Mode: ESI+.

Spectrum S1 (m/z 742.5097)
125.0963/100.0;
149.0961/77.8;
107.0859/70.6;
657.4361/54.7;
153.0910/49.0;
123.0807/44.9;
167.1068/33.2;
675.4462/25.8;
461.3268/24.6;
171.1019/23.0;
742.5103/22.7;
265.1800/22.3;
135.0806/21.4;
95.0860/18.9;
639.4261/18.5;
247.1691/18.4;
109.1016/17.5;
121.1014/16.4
Tentatively Nigericin, COC1CC(CC2CCC(C)C(C(C)C(=O)O)O2)OC2(OC(C)(C3CCC(C)(C4OC(C5OC(O)(CO)C(C)CC5C)CC4C)O3)CC2C)C1C (C40H68O11, [M+NH4]+). (p = 0.53). tR 15.6 min.
Possible structures for C40H68O11 [M+NH4]+ (probability): Nigericin, COC1CC(CC2CCC(C)C(C(C)C(=O)O)O2)OC2(OC(C)(C3CCC(C)(C4OC(C5OC(O)(CO)C(C)CC5C)CC4C)O3)CC2C)C1C 0.53; Abierixin, COC1CC(CC(O)CCC(C)C=C(C)C(=O)O)OC2(OC(C)(C3CCC(C)(C4OC(C5OC(O)(CO)C(C)CC5C)CC4C)O3)CC2C)C1C 0.12; CC1CC(C)C(O)(CO)OC1C1CC(C)C(C2(C)CCC(C3(C)CC(C)C4(OC(CC5CCC(C)C(C(C)C(=O)O)O5)CC(CO)C4C)O3)O2)O1 0.04; something else 0.31
Peak formulas, by exact mass: m/z 95.0860 C7H11+; m/z 107.0859 C8H11+; m/z 109.1016 C8H13+; m/z 121.1014 C9H13+; m/z 123.0807 C8H11O+; m/z 125.0963 C8H13O+; m/z 135.0806 C9H11O+; m/z 149.0961 C10H13O+; m/z 153.0910 C9H13O2+; m/z 167.1068 C10H15O2+; m/z 171.1019 C9H15O3+; m/z 247.1691 C16H23O2+; m/z 265.1800 C16H25O3+; m/z 461.3268 C28H45O5+; m/z 639.4261 C39H59O7+; m/z 657.4361 C39H61O8+ (loss of CH11NO3); m/z 675.4462 C39H63O9+ (loss of CH9NO2); m/z 742.5103 C40H72NO11+ precursor

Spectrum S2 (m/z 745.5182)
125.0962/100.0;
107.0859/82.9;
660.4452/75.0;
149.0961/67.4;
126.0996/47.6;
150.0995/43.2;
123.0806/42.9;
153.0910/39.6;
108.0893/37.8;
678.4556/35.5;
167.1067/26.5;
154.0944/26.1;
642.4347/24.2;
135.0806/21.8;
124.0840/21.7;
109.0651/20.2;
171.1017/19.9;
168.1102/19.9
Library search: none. Formula: undetermined. Fragments with one fitting formula: 171.1017 C9H15O3+, 149.0961 C10H13O+, 135.0806 C9H11O+, 125.0962 C8H13O+, 123.0806 C8H11O+, 109.0651 C7H9O+, 107.0859 C8H11+. tR 15.4 min.

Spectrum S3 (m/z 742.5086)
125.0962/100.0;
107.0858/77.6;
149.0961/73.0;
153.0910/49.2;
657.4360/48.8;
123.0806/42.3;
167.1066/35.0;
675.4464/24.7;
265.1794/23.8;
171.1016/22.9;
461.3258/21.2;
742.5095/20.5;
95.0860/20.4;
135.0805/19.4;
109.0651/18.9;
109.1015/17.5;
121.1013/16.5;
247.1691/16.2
Tentatively Nigericin, COC1CC(CC2CCC(C)C(C(C)C(=O)O)O2)OC2(OC(C)(C3CCC(C)(C4OC(C5OC(O)(CO)C(C)CC5C)CC4C)O3)CC2C)C1C (C40H68O11, [M+NH4]+). (p = 0.53). tR 15.4 min.
Possible structures for C40H68O11 [M+NH4]+ (probability): Nigericin, COC1CC(CC2CCC(C)C(C(C)C(=O)O)O2)OC2(OC(C)(C3CCC(C)(C4OC(C5OC(O)(CO)C(C)CC5C)CC4C)O3)CC2C)C1C 0.53; Abierixin, COC1CC(CC(O)CCC(C)C=C(C)C(=O)O)OC2(OC(C)(C3CCC(C)(C4OC(C5OC(O)(CO)C(C)CC5C)CC4C)O3)CC2C)C1C 0.12; CC1CC(C)C(O)(CO)OC1C1CC(C)C(C2(C)CCC(C3(C)CC(C)C4(OC(CC5CCC(C)C(C(C)C(=O)O)O5)CC(CO)C4C)O3)O2)O1 0.04; something else 0.31
Peak formulas, by exact mass: m/z 95.0860 C7H11+; m/z 107.0858 C8H11+; m/z 109.0651 C7H9O+; m/z 109.1015 C8H13+; m/z 121.1013 C9H13+; m/z 123.0806 C8H11O+; m/z 125.0962 C8H13O+; m/z 135.0805 C9H11O+; m/z 149.0961 C10H13O+; m/z 153.0910 C9H13O2+; m/z 167.1066 C10H15O2+; m/z 171.1016 C9H15O3+; m/z 247.1691 C16H23O2+; m/z 265.1794 C16H25O3+; m/z 461.3258 C28H45O5+; m/z 657.4360 C39H61O8+ (loss of CH11NO3); m/z 675.4464 C39H63O9+ (loss of CH9NO2); m/z 742.5095 C40H72NO11+ precursor

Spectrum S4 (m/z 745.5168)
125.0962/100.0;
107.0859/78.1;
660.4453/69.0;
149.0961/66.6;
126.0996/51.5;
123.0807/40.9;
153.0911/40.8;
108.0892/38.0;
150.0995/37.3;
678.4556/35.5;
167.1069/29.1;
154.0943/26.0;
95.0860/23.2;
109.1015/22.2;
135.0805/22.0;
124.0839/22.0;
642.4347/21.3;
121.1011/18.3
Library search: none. Formula: undetermined. Fragments with one fitting formula: 149.0961 C10H13O+, 135.0805 C9H11O+, 125.0962 C8H13O+, 123.0807 C8H11O+, 121.1011 C9H13+, 109.1015 C8H13+, 107.0859 C8H11+, 95.0860 C7H11+. tR 15.4 min.

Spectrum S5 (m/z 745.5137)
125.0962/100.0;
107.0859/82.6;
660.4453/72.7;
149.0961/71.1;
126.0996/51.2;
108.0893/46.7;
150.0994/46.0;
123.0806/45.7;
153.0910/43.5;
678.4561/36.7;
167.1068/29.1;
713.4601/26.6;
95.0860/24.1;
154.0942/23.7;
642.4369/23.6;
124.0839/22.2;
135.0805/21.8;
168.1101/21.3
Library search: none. Formula: undetermined. Fragments with one fitting formula: 149.0961 C10H13O+, 135.0805 C9H11O+, 125.0962 C8H13O+, 123.0806 C8H11O+, 107.0859 C8H11+, 95.0860 C7H11+. tR 15.3 min.

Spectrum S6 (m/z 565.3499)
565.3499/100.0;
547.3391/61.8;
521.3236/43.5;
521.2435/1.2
Tentative composition C33H50NaO6+. (p = 0.54). tR 15.5 min.
Peak formulas, by exact mass: m/z 521.3236 C31H46NaO5+ (loss of C2H4O); m/z 547.3391 C33H48NaO5+ (loss of H2O); m/z 565.3499 C33H50NaO6+ precursor

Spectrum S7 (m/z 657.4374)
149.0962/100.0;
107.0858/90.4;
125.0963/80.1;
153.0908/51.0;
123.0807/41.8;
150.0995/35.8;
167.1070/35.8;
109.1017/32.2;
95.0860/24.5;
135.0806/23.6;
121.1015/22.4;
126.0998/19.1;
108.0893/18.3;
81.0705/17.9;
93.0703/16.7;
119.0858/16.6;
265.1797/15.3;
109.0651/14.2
Tentatively C=CC=CCCC1OC2CCC3(C)OC4C(O)CC5(C)OC(CCC=C(C)C(C)=CC=O)C(C)CC5OC4CC3OC2CCC1(C)O or a related isomer (C39H60O8, [M+H]+). (p = 0.51). tR 15.4 min.
Possible structures for C39H60O8 [M+H]+ (probability): C=CC=CCCC1OC2CCC3(C)OC4C(O)CC5(C)OC(CCC=C(C)C(C)=CC=O)C(C)CC5OC4CC3OC2CCC1(C)O 0.15; C=CC=CCCC1CC(C)(O)CC2OC3CC4OC5CC(C)C(CCC=C(C)C(C)=CC=O)OC5(C)CC(O)C4OC3(C)CCC2O1 0.10; something else 0.75
Peak formulas, by exact mass: m/z 81.0705 C6H9+; m/z 93.0703 C7H9+; m/z 95.0860 C7H11+; m/z 107.0858 C8H11+; m/z 109.0651 C7H9O+; m/z 109.1017 C8H13+; m/z 119.0858 C9H11+; m/z 121.1015 C9H13+; m/z 123.0807 C8H11O+; m/z 125.0963 C8H13O+; m/z 135.0806 C9H11O+; m/z 149.0962 C10H13O+; m/z 153.0908 C9H13O2+; m/z 167.1070 C10H15O2+; m/z 265.1797 C16H25O3+

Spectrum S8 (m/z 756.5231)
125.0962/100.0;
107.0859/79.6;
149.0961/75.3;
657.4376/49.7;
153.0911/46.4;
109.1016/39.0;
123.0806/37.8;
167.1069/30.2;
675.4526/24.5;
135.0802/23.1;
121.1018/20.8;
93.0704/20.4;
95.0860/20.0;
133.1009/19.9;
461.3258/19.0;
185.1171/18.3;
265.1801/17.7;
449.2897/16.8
Tentatively COCC1(O)OC(C2CC(C)C(C3(C)CCC(C4(C)CC(C)C5(OC(CC6CCC(C)C(C(C)C(=O)O)O6)CC(OC)C5C)O4)O3)O2)C(C)CC1C or a related isomer (C41H70O11, [M+NH4]+). (p = 0.52). tR 15.3 min.
Peak formulas, by exact mass: m/z 93.0704 C7H9+; m/z 95.0860 C7H11+; m/z 107.0859 C8H11+; m/z 109.1016 C8H13+; m/z 121.1018 C9H13+; m/z 123.0806 C8H11O+; m/z 125.0962 C8H13O+; m/z 133.1009 C10H13+; m/z 135.0802 C9H11O+; m/z 149.0961 C10H13O+; m/z 153.0911 C9H13O2+; m/z 167.1069 C10H15O2+; m/z 185.1171 C10H17O3+; m/z 265.1801 C16H25O3+; m/z 449.2897 C26H41O6+; m/z 461.3258 C28H45O5+; m/z 657.4376 C39H61O8+ (loss of C2H13NO3)

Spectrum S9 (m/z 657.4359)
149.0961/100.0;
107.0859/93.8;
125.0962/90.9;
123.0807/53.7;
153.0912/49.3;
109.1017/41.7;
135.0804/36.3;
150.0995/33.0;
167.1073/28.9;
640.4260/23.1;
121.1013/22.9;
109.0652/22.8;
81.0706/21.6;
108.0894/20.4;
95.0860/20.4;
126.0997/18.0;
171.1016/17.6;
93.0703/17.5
Tentatively C=CC=CCCC1OC2CCC3(C)OC4C(O)CC5(C)OC(CCC=C(C)C(C)=CC=O)C(C)CC5OC4CC3OC2CCC1(C)O or a related isomer (C39H60O8, [M+H]+). (p = 0.51). tR 15.4 min.
Possible structures for C39H60O8 [M+H]+ (probability): C=CC=CCCC1OC2CCC3(C)OC4C(O)CC5(C)OC(CCC=C(C)C(C)=CC=O)C(C)CC5OC4CC3OC2CCC1(C)O 0.15; C=CC=CCCC1CC(C)(O)CC2OC3CC4OC5CC(C)C(CCC=C(C)C(C)=CC=O)OC5(C)CC(O)C4OC3(C)CCC2O1 0.10; something else 0.75
Peak formulas, by exact mass: m/z 81.0706 C6H9+; m/z 93.0703 C7H9+; m/z 95.0860 C7H11+; m/z 107.0859 C8H11+; m/z 109.0652 C7H9O+; m/z 109.1017 C8H13+; m/z 121.1013 C9H13+; m/z 123.0807 C8H11O+; m/z 125.0962 C8H13O+; m/z 135.0804 C9H11O+; m/z 149.0961 C10H13O+; m/z 153.0912 C9H13O2+; m/z 167.1073 C10H15O2+; m/z 171.1016 C9H15O3+

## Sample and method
Mass spectrometer: Q Exactive
Extract: ethyl acetate
Run type: medium control
Medium: modified YMS agar
Data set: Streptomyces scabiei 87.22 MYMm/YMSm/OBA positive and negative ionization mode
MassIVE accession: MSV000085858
